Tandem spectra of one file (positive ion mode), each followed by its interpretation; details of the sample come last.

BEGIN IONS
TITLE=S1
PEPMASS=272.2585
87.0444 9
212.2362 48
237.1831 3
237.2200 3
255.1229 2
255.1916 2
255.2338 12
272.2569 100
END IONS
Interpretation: [M+H]+ of C16H33NO2; a weak lead is N-dodecyl-N-(2-hydroxyethyl)acetamide, CCCCCCCCCCCCN(CCO)C(C)=O or something close to it. A better scan would help confirm this. RT = 1.3 min.
Candidates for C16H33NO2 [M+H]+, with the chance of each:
- N-dodecyl-N-(2-hydroxyethyl)acetamide, CCCCCCCCCCCCN(CCO)C(C)=O (53%)
- something else (47%)
Peak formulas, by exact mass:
- 272.2569 C16H34NO2+ precursor
- 237.2200 C16H29O+ loss of H2O + NH3
- 212.2362 C14H30N+ loss of C2H4O2
- 87.0444 C4H7O2+ loss of C12H27N

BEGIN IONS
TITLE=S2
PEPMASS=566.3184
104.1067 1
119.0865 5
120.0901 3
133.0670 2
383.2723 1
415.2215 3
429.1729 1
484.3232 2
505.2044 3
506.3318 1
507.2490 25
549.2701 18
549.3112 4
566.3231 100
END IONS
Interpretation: Tentatively the lipid LPC 20:4 (C28H50NO7P, [M+Na]+). A better scan would help confirm this. RT = 1.4 min.
Peak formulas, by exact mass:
- 566.3231 C28H50NNaO7P+ precursor
- 507.2490 C25H41NaO7P+ loss of C3H9N
- 104.1067 C5H14NO+

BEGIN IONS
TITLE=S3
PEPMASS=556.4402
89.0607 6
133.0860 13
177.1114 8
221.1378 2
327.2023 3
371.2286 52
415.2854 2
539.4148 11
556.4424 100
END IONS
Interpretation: Likely Octaethylene glycol monododecyl ether, CCCCCCCCCCCCOCCOCCOCCOCCOCCOCCOCCOCCO or a close isomer (C28H58O9, [M+NH4]+). Class: Organooxygen compounds. RT = 1.6 min.
Candidates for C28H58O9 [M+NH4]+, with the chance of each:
- Octaethylene glycol monododecyl ether, CCCCCCCCCCCCOCCOCCOCCOCCOCCOCCOCCOCCO (71%)
- something else (29%)
Peak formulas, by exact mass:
- 556.4424 C28H62NO9+ precursor
- 539.4148 C28H59O9+ loss of NH3
- 371.2286 C16H35O9+ loss of C12H27N
- 327.2023 C14H31O8+
- 221.1378 C10H21O5+
- 177.1114 C8H17O4+
- 133.0860 C6H13O3+

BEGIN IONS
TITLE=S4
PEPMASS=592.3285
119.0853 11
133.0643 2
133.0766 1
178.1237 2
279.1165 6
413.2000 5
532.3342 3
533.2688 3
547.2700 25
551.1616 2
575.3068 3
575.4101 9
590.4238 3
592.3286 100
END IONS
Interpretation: Precursor loses C2H7N to 547.2700. By mass alone: 119.0853 C9H11+. RT = 1.5 min

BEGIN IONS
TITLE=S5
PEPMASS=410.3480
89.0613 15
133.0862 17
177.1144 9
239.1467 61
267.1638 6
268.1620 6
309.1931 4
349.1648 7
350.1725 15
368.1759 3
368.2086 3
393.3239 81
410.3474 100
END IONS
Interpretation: Ion formula C21H48NO6+; adduct and structure open. A better scan would help confirm this. RT = 1.4 min

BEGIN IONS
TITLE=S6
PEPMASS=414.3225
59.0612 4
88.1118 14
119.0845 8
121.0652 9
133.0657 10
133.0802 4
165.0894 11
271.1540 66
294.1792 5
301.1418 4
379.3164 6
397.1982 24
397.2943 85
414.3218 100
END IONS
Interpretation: C23H44NO5+; most likely C23H40O5 as [M+NH4]+. No structure assigned. A better scan would help confirm this. RT = 1.6 min.
Candidates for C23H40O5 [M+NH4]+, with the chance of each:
- CCCCCCC(C)(C)c1ccc(OCCOCCOCCOCCO)cc1 (30%)
- nonoxynol 4, CCCCCCCCCc1ccc(OCCOCCOCCOCCO)cc1 (7%)
- something else (63%)
Peak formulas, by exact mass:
- 414.3218 C23H44NO5+ precursor
- 397.2943 C23H41O5+ loss of NH3
- 271.1540 C14H23O5+ loss of C9H21N
- 121.0652 C8H9O+
- 119.0845 C9H11+

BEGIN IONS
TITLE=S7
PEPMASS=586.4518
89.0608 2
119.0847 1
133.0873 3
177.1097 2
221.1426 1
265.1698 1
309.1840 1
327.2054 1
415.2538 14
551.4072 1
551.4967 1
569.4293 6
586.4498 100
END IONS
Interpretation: C29H64NO10+; most likely C29H60O10 as [M+NH4]+. No structure assigned. Class: Organooxygen compounds. A better scan would help confirm this. RT = 1.3 min.
Candidates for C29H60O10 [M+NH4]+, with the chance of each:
- CCCCCCCCCCCOCCOCCOCCOCCOCCOCCOCCOCCOCCO (44%)
- something else (56%)
Peak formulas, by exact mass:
- 586.4498 C29H64NO10+ precursor
- 415.2538 C18H39O10+ loss of C11H25N
- 119.0847 C9H11+

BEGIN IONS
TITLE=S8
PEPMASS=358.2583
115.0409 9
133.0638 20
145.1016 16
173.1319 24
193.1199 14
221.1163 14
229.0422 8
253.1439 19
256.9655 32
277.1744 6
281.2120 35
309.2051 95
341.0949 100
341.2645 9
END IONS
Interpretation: Ion formula probably C19H36NO5+. RT = 1.3 min.
Peak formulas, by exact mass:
- 309.2051 C18H29O4+ loss of CH7NO
- 281.2120 C17H29O3+ loss of C2H7NO2
- 173.1319 C13H17+ loss of C6H19NO5
- 145.1016 C11H13+
- 133.0638 C9H9O+

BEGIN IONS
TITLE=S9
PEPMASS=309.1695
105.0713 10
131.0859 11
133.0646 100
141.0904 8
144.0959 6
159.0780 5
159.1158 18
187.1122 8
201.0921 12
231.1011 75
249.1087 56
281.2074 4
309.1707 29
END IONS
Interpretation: Ion formula probably C17H25O5+. A better scan would help confirm this. RT = 1.3 min.
Peak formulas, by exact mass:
- 309.1707 C17H25O5+ precursor
- 231.1011 C14H15O3+ loss of C3H10O2
- 187.1122 C13H15O+ loss of C4H10O4
- 159.1158 C12H15+ loss of C5H10O5
- 141.0904 C8H13O2+ loss of C9H12O3
- 133.0646 C9H9O+ loss of C8H16O4
- 131.0859 C10H11+ loss of C7H14O5

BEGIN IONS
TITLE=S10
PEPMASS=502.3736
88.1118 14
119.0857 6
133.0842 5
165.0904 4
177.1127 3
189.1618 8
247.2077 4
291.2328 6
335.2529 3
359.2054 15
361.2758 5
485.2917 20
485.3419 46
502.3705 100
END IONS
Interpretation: Ion formula probably C27H52NO7+. A better scan would help confirm this. RT = 1.5 min

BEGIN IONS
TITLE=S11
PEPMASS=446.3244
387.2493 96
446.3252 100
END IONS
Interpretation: Likely the lipid CAR 18:2 (C25H45NO4, [M+Na]+). RT = 1.4 min.
Peak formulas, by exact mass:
- 446.3252 C25H45NNaO4+ precursor
- 387.2493 C22H36NaO4+ loss of C3H9N

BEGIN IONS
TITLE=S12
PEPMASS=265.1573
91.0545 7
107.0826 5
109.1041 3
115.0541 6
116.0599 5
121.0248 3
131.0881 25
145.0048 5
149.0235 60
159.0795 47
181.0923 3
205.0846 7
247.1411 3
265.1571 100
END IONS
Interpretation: By mass alone: 115.0541 C9H7+, 91.0545 C7H7+. RT = 1.4 min

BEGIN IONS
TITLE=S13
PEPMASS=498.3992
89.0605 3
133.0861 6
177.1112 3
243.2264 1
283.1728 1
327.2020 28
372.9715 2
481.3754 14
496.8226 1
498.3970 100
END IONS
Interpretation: C25H56NO8+; most likely C25H52O8 as [M+NH4]+. No structure assigned. Class: Organooxygen compounds. RT = 1.4 min.
Candidates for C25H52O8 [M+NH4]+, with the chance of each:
- CCCCCCCCCCCOCCOCCOCCOCCOCCOCCOCCO (30%)
- CCCCCCCCCC(C)OCCOCCOCCOCCOCCOCCOCCO (in silico) (6%)
- something else (64%)
Peak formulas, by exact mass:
- 498.3970 C25H56NO8+ precursor
- 481.3754 C25H53O8+ loss of NH3
- 327.2020 C14H31O8+ loss of C11H25N
- 177.1112 C8H17O4+
- 133.0861 C6H13O3+
- 89.0605 C4H9O2+

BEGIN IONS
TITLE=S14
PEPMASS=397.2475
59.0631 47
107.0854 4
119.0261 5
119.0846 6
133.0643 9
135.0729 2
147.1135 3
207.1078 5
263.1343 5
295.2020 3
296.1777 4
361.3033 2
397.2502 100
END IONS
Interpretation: By mass alone: 119.0846 C9H11+, 107.0854 C8H11+. RT = 1.6 min

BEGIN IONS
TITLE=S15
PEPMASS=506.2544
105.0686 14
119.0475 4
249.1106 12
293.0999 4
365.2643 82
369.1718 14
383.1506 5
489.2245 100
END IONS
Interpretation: Ion formula probably C30H36NO6+. RT = 1.4 min.
Peak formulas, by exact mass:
- 489.2245 C30H33O6+ loss of NH3
- 383.1506 C22H23O6+ loss of C8H13N
- 369.1718 C25H23NO2+•
- 293.0999 C15H17O6+
- 249.1106 C14H17O4+

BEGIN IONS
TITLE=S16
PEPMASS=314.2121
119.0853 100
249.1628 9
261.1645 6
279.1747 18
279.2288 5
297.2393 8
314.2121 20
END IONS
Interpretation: C20H28NO2+; most likely C20H24O2 as [M+NH4]+. No structure assigned. RT = 1.3 min.
Peak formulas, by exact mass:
- 314.2121 C20H28NO2+ precursor
- 279.1747 C20H23O+ loss of H2O + NH3
- 261.1645 C20H21+ loss of 2 H2O + NH3
- 249.1628 C19H21+ loss of CH7NO2
- 119.0853 C9H11+ loss of C11H17NO2

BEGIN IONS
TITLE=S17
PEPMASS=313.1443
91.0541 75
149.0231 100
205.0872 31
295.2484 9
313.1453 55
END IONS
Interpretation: Likely Benzyl butyl phthalate, CCCCOC(=O)c1ccccc1C(=O)OCc1ccccc1 or a close isomer (C19H20O4, [M+H]+). A better scan would help confirm this. RT = 1.5 min.
Candidates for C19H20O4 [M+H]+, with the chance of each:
- Benzyl butyl phthalate, CCCCOC(=O)c1ccccc1C(=O)OCc1ccccc1 (83%)
- something else (17%)
Peak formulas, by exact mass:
- 313.1453 C19H21O4+ precursor
- 149.0231 C8H5O3+ loss of C11H16O
- 91.0541 C7H7+

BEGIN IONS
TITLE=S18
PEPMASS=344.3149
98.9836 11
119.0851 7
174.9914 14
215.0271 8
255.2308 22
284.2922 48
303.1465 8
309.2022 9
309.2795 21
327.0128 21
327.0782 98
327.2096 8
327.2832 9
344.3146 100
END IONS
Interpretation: Ion formula C20H42NO3+; adduct and structure open. RT = 1.5 min

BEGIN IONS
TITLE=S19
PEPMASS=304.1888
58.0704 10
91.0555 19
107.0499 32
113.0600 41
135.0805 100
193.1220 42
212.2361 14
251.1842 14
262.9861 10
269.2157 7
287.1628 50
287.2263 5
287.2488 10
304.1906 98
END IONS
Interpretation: Ion formula probably C18H26NO3+. RT = 1.3 min.
Candidates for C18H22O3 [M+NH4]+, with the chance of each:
- 4-[2-[4-(2-hydroxypropoxy)phenyl]propan-2-yl]phenol, CC(O)COc1ccc(C(C)(C)c2ccc(O)cc2)cc1 (18%)
- something else (82%)
Peak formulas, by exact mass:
- 304.1906 C18H26NO3+ precursor
- 287.1628 C18H23O3+ loss of NH3
- 193.1220 C12H17O2+ loss of C6H9NO
- 135.0805 C9H11O+ loss of C9H15NO2
- 113.0600 C6H9O2+ loss of C12H17NO
- 107.0499 C7H7O+ loss of C11H19NO2

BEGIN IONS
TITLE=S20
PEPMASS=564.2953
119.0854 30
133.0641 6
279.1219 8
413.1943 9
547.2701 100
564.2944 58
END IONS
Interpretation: Ion formula probably C33H42NO7+. RT = 1.5 min.
Peak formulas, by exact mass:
- 564.2944 C33H42NO7+ precursor
- 547.2701 C33H39O7+ loss of NH3
- 413.1943 C24H29O6+ loss of C9H13NO
- 279.1219 C15H19O5+
- 133.0641 C9H9O+
- 119.0854 C9H11+

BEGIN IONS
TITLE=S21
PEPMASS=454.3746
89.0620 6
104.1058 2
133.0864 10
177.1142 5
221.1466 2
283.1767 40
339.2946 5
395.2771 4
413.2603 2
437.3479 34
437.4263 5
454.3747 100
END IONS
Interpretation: Ion formula probably C23H52NO7+. A better scan would help confirm this. RT = 1.4 min

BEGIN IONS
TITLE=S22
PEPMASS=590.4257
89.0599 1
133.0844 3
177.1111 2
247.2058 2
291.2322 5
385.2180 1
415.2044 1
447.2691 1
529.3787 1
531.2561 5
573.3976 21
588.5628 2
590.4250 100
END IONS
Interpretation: Tentatively CCCCCCCCCc1ccc(OCCOCCOCCOCCOCCOCCOCCOCCO)cc1 (C31H56O9, [M+NH4]+). RT = 1.4 min.
Candidates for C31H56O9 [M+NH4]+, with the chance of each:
- CCCCCCCCCc1ccc(OCCOCCOCCOCCOCCOCCOCCOCCO)cc1 (57%)
- CCCCC(CCCC)c1ccc(OCCOCCOCCOCCOCCOCCOCCOCCO)cc1 (3%)
- something else (40%)
Peak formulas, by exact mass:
- 590.4250 C31H60NO9+ precursor
- 573.3976 C31H57O9+ loss of NH3
- 291.2322 C19H31O2+
- 247.2058 C17H27O+

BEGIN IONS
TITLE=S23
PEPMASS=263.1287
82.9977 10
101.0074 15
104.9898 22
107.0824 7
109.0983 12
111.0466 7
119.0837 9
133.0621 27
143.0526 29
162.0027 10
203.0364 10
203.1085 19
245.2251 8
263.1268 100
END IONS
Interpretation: Ion formula probably C15H19O4+. A better scan would help confirm this. RT = 1.2 min

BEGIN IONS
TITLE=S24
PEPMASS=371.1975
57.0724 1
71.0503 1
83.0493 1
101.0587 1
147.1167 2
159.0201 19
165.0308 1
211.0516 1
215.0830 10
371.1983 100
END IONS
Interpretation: Likely metal adduct ion. RT = 1.3 min

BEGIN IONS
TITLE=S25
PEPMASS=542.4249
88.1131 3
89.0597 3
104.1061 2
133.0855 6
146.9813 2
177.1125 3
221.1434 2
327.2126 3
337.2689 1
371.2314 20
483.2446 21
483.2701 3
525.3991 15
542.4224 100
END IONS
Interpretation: Ion formula probably C27H60NO9+. A better scan would help confirm this. RT = 1.4 min

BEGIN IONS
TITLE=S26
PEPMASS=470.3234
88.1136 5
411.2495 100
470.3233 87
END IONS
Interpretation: Tentatively the lipid CAR 20:4 (C27H45NO4, [M+Na]+). RT = 1.3 min.
Peak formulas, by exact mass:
- 470.3233 C27H45NNaO4+ precursor
- 411.2495 C24H36NaO4+ loss of C3H9N

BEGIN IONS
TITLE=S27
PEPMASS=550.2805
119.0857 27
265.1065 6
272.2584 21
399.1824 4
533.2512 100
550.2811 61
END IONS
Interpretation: Ion formula probably C32H40NO7+. RT = 1.3 min.
Peak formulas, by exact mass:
- 550.2811 C32H40NO7+ precursor
- 533.2512 C32H37O7+ loss of NH3
- 265.1065 C14H17O5+
- 119.0857 C9H11+

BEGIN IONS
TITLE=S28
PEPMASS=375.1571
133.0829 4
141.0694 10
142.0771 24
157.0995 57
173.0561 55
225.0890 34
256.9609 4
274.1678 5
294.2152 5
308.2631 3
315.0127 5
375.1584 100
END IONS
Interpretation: C22H24NaO4+; most likely C22H24O4 as [M+Na]+. No structure assigned. RT = 1.5 min.
Peak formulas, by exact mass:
- 375.1584 C22H24NaO4+ precursor
- 225.0890 C13H14NaO2+ loss of C9H10O2
- 173.0561 C9H10NaO2+
- 142.0771 C11H10+•
- 141.0694 C11H9+

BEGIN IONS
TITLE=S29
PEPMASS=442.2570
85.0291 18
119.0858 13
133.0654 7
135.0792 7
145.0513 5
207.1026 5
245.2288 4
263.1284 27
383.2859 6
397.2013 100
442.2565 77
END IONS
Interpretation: Candidate ion formulas, none certain: C26H36NO5+ (82% of fragment height). If C26H36NO5+: main product ions: 397.2013 C24H29O5+, 263.1284 C15H19O4+, 207.1026 C12H15O3+, 133.0654 C9H9O+, 119.0858 C9H11+, 85.0291 C4H5O2+. Precursor loses C2H7N to 397.2013. RT = 1.2 min

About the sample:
Organism: Mus musculus
Time: 24 weeks of age
Material: sciatic nerve
Treatment: high-fat diet, diet reversed to control
Strain: C57BL/6
Dataset: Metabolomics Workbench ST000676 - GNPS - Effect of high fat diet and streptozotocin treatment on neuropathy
